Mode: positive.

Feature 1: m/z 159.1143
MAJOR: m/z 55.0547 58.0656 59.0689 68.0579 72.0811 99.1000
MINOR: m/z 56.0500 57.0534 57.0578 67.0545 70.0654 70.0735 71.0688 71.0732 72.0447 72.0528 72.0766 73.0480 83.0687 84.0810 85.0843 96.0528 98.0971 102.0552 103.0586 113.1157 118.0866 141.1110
No formula scored well. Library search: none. The spectrum may be mixed. Elutes at 582 s. Collision energy 53.

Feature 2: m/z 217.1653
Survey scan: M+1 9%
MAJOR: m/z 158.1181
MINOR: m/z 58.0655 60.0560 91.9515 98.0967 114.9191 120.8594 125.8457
Main product ions: 158.1181 C8H16NO2+, 98.0967 C6H12N+, 58.0655 C3H8N+. Best ion formula, uncertain: C9H21N4O2+. Elutes at 586 s. Collision energy 53.
Candidates for C9H20N4O2 [M+H]+, with the chance of each: 9% COC(=O)C(CCCN=C(N)N)N(C)C; 4% 6-(diaminomethylideneamino)-2-(dimethylamino)hexanoic acid, CN(C)C(CCCCN=C(N)N)C(=O)O; 87% something else

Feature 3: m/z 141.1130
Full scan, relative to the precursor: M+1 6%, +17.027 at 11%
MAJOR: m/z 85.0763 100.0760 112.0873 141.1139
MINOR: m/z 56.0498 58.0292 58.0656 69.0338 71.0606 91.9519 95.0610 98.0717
Main product ions: 112.0873 C5H10N3+, 98.0717 C4H8N3+, 95.0610 C5H7N2+, 85.0763 C4H9N2+, 71.0606 C3H7N2+, 58.0656 C3H8N+. Composition C6H13N4+; not identified further. Class: Diazinanes. Elutes at 582 s. Collision energy 53.

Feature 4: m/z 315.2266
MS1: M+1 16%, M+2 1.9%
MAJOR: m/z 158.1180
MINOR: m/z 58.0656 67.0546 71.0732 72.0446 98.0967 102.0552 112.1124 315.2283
Possibly a dimer of the ion at 158.1180. Formula candidates: C16H31N2O4+ (score 0.75, explains 100%). The first would be C16H30N2O4 as [M+H]+. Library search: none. Elutes at 582 s. Collision energy 53.

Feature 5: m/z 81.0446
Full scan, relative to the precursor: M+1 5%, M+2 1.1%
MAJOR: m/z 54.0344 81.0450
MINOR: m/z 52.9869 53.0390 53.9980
Losses from the precursor: HCN to 54.0344. C4H5N2+; most likely C4H4N2 as [M+H]+. No structure assigned. Elutes at 579 s. Collision energy 53.
Candidates, with the chance of each: 18% Pyrimidine, c1cncnc1 as [M+H]+; 7% 1H-imidazol-5-ylmethanol, OCc1cnc[nH]1 as [M+H-H2O]+; 3% Pyrazine, c1cnccn1 as [M+H]+; 72% something else

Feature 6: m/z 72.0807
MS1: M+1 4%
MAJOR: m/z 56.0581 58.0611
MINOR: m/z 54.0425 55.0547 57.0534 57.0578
Composition C4H10N+; not identified further. May be an in-source fragment. Much of the strong signal is not assigned to this ion. Elutes at 576 s. Collision energy 53.

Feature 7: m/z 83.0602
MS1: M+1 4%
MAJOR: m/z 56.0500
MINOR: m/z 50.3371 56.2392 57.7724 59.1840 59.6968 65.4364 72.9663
Losses from the precursor: HCN to 56.0500. Composition C4H7N2+; not identified further. A better scan would help confirm this. Elutes at 579 s. Collision energy 53.

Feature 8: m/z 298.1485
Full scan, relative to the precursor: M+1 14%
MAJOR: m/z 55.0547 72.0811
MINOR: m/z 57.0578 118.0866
Losses from the precursor: C6H12O6 to 118.0866. Formula candidates: C11H24NO8+ (score 0.69, explains 100%). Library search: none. Elutes at 576 s. Collision energy 53.

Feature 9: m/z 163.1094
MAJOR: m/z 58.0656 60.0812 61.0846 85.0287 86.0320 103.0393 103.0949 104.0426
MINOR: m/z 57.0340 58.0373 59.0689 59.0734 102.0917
No formula scored well. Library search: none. The spectrum may be mixed. Elutes at 573 s. Collision energy 53.

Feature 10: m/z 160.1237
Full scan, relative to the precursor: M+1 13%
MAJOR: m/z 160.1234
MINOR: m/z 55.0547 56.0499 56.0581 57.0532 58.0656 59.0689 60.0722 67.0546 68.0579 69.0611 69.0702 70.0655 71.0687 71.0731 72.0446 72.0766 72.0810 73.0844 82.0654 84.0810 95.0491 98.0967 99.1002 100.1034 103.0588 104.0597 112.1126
Losses from the precursor: C2H4O2 to 100.1034. No formula scored well. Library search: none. Elutes at 583 s. Collision energy 53.

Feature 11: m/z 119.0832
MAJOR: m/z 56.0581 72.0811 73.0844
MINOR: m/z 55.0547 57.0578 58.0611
No formula scored well. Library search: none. The spectrum may be mixed. Elutes at 579 s. Collision energy 53.

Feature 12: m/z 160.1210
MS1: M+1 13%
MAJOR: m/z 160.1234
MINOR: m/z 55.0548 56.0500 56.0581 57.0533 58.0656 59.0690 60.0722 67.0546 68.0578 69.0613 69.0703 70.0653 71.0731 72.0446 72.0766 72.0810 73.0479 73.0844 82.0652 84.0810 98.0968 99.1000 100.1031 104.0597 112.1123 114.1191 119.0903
Losses from the precursor: C4H8 to 104.0597. No formula scored well. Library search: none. Elutes at 582 s. Collision energy 53.

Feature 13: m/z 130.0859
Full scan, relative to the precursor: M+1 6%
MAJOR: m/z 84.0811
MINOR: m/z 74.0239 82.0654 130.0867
Losses from the precursor: CH2O2 to 84.0811. C6H12NO2+; most likely C6H11NO2 as [M+H]+. No structure assigned. Elutes at 576 s. Collision energy 53.
Candidates for C6H11NO2 [M+H]+, with the chance of each: 10% Pipecolic acid, O=C(O)C1CCCCN1; 90% something else

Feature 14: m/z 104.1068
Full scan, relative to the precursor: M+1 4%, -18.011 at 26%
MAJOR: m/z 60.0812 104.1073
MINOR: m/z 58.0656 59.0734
Losses from the precursor: C2H6O to 58.0656. [M]+ of C5H14NO; a weak lead is Choline, C[N+](C)(C)CCO or something close to it. Class: Organonitrogen compounds. Elutes at 588 s. Collision energy 53.
Candidates for C5H14NO [M]+, with the chance of each: 47% Choline, C[N+](C)(C)CCO; 53% something else

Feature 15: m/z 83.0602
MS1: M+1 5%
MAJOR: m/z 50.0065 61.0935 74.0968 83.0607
Best ion formula, uncertain: C4H7N2+. Much of the strong signal is not assigned to this ion. Elutes at 575 s. Collision energy 53.

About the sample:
Source: Rattus norvegicus
Mass spectrometer: Thermo Q Exactive Orbitrap
Preparation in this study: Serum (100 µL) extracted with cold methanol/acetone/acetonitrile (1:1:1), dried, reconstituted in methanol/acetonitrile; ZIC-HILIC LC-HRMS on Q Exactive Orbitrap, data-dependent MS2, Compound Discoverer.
Treatment: fluoxetine
Dose: 15 mg/kg/day
Health: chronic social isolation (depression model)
Time: 3 weeks treatment
Material: serum
Title: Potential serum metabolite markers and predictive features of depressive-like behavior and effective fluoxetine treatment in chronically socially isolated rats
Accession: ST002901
